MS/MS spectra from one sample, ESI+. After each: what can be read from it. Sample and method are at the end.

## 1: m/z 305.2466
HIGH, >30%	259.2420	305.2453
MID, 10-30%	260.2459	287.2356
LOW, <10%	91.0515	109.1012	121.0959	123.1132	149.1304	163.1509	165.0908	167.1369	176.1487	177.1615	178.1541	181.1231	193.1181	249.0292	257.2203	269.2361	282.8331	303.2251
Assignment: Composition C20H33O2+; not identified further. A better scan would help confirm this. tR 439 s.
Peaks:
- 305.2453 C20H33O2+ precursor
- 287.2356 C20H31O+
- 259.2420 C19H31+
- 181.1231 C11H17O2+
- 177.1615 C13H21+
- 165.0908 C10H13O2+
- 149.1304 C11H17+
- 109.1012 C8H13+
Chance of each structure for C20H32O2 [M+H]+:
- Dihydroisopimaric acid, CCC1(C)CCC2C(=CCC3C(C)(C(=O)O)CCCC23C)C1, p=18%
- 8(14)-Abietenic acid, CC(C)C1C=C2CCC3C(C)(C(=O)O)CCCC3(C)C2CC1, p=4%
- something else, p=78%

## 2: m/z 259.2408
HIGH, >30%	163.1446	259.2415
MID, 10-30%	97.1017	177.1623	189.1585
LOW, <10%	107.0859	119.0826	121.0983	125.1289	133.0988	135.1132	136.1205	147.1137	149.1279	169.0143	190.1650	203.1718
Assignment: Composition C19H31+; not identified further. A better scan would help confirm this. tR 439 s.

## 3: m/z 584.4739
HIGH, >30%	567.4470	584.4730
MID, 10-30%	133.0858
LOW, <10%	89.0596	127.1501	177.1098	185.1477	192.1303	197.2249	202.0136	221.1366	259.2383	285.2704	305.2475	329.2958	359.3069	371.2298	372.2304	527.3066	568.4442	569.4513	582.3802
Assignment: C30H66NO9+; most likely C30H62O9 as [M+NH4]+. No structure assigned. A better scan would help confirm this. tR 440 s.
Peaks:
- 584.4730 C30H66NO9+ precursor
- 568.4442 C29H62NO9+
- 567.4470 C30H63O9+
- 371.2298 C16H35O9+
- 305.2475 C20H33O2+
- 221.1366 C10H21O5+
- 197.2249 C14H29+
- 133.0858 C6H13O3+
- 89.0596 C4H9O2+
Chance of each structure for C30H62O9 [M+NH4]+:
- CCCCCCCCCCCCCCOCCOCCOCCOCCOCCOCCOCCOCCO, p=31%
- CCCCCCCCCCCCC(C)OCCOCCOCCOCCOCCOCCOCCOCCO (in silico), p=3%
- something else, p=66%

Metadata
Source: Homo sapiens
Acquired on: maXis
Study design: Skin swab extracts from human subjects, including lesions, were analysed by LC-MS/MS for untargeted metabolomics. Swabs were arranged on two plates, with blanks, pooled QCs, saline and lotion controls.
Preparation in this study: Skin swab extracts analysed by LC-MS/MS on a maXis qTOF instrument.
Material: skin swab extract
Project: skin swabs
